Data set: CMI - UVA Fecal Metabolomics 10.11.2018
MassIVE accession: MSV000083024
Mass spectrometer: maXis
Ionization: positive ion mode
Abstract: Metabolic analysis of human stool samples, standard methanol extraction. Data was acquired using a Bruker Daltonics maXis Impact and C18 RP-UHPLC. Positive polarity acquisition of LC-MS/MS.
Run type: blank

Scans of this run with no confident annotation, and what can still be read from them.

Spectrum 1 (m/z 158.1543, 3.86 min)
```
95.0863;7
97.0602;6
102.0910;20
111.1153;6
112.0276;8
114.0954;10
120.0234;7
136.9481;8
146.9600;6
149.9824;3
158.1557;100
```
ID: Neutral losses: C4H8 to 102.0910.

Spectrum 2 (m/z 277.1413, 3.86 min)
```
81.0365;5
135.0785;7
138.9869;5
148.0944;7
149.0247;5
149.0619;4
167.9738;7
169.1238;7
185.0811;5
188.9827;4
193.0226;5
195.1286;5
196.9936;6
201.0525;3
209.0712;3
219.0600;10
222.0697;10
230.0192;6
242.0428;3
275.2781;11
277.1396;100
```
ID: Best ion formula, uncertain: C14H22NaO4+. Another ion of the same compound would help confirm this.

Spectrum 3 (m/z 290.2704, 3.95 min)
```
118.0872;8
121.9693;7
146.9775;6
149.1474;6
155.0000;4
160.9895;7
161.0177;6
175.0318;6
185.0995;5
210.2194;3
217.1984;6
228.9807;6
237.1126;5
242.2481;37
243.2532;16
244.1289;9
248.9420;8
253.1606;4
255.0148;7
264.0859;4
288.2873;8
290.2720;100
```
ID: Best ion formula, uncertain: C16H36NO3+. This scan alone may not settle the call.

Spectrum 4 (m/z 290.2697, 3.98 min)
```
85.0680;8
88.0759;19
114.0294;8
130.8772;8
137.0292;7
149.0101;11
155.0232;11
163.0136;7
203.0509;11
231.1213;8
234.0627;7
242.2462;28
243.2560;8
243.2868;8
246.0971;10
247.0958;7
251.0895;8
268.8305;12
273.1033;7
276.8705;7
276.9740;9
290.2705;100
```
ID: Best ion formula, uncertain: C16H36NO3+.

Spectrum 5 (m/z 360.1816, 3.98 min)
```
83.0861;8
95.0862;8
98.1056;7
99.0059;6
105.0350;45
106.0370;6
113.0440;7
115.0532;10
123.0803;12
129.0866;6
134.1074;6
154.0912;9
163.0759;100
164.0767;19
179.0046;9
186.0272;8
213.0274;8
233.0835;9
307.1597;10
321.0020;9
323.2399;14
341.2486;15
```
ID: Best ion formula, uncertain: C20H26NO5+.
Assigned peaks: 83.0861 C6H11+; 95.0862 C7H11+; 115.0532 C9H7+; 123.0803 C8H11O+; 163.0759 C10H11O2+

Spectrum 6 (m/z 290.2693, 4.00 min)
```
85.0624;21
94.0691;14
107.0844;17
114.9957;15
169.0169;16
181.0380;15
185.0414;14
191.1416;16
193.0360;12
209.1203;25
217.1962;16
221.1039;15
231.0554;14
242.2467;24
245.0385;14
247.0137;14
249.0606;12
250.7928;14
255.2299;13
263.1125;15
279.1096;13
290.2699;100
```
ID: Best ion formula, uncertain: C16H36NO3+. This scan alone may not settle the call. Much of the strong signal is not assigned to this ion.

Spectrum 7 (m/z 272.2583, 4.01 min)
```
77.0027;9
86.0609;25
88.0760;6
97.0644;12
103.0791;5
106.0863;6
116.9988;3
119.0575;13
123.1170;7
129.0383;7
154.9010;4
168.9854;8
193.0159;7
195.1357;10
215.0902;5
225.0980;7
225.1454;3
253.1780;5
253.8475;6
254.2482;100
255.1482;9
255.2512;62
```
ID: Best ion formula, uncertain: C16H34NO2+.
Assigned peaks: 86.0609 C4H8NO+; 88.0760 C4H10NO+; 97.0644 C6H9O+; 106.0863 C4H12NO2+; 123.1170 C9H15+; 254.2482 C16H32NO+ (loss of H2O)
Chance of each structure for C16H33NO2 [M+H]+: 0.08 3-dehydrohexadecasphinganine, CCCCCCCCCCCCCC(=O)C(N)CO; 0.05 N-dodecyl-4-hydroxybutanamide, CCCCCCCCCCCCNC(=O)CCCO; 0.87 none of these

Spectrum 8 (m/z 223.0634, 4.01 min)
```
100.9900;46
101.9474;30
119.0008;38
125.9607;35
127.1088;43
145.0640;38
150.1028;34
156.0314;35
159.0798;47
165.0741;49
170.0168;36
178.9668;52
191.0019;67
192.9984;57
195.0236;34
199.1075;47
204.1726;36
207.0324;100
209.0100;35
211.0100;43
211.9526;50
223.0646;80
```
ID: Best ion formula, uncertain: C9H19S3+. This scan alone may not settle the call. Much of the strong signal is not assigned to this ion.
